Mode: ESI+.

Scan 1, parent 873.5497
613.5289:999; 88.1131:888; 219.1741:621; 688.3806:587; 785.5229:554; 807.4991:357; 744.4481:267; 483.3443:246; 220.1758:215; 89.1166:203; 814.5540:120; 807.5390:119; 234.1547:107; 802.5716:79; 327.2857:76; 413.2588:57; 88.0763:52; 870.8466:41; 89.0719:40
Lipid PI 37:4 (C46H81O13P, [M+H]+); chains and positions are not fixed. A better scan would help confirm this. Elutes at 5.7 min.
Peak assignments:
- 807.5390: C42H80O12P+
- 807.4991: C41H76O13P+
- 613.5289: C37H74O4P+
- 219.1741: C15H23O+

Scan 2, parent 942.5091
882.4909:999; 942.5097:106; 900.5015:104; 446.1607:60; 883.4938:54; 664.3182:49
Precursor loses C2H2O to 900.5015, C2H4O2 to 882.4909. Formula: undetermined. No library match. Elutes at 5.8 min.

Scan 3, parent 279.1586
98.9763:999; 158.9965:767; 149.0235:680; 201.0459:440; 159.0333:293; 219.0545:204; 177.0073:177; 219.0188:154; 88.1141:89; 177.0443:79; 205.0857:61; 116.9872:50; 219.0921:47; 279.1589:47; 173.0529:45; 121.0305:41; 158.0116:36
Likely calcium adduct ion: CaC10H27N2O4+. Elutes at 6.0 min.

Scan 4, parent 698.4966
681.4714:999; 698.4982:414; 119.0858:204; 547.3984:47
Best ion formula, uncertain: C42H68NO7+. Elutes at 6.1 min.
Structure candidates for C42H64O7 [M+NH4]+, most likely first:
- CCCCCCCCCCCCCCCCCC(=O)OCC(O)C1OC(c2ccc(C)c(C)c2)OC2COC(c3ccc(C)c(C)c3)OC21, p=14%
- other, p=86%
Peak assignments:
- 698.4982: precursor
- 681.4714: C42H65O7+
- 547.3984: C33H55O6+
- 119.0858: C9H11+

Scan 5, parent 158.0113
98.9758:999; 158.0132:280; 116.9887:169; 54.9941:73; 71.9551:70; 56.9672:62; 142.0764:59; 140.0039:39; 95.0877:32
Likely inorganic or metal-containing ion. Elutes at 6.3 min.

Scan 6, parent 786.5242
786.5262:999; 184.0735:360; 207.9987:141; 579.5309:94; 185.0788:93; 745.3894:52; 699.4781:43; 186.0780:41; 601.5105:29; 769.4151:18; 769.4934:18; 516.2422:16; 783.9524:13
Best ion formula, uncertain: C40H78NNaO10P+. Elutes at 6.4 min.
Peak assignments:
- 786.5262: precursor
- 579.5309: C35H72NaO4+
- 207.9987: C3H8NNaO6P+

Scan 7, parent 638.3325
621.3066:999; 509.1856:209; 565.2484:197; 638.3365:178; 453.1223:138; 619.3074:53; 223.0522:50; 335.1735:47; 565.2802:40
Best ion formula, uncertain: C33H54NO7P2+. Elutes at 6.4 min.

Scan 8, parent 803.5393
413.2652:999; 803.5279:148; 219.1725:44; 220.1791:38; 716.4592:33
Best ion formula, uncertain: C48H76NaO8+. Elutes at 6.4 min.
Peak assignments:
- 413.2652: C24H38NaO4+
- 219.1725: C13H24NaO+

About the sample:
Organism: Homo sapiens
Method: positive mode
Material: vitreous body
Clinical group: retinal detachment
Dataset: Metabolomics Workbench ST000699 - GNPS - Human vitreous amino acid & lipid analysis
Keywords: Metabolomics Workbench, ST000699, MS analysis
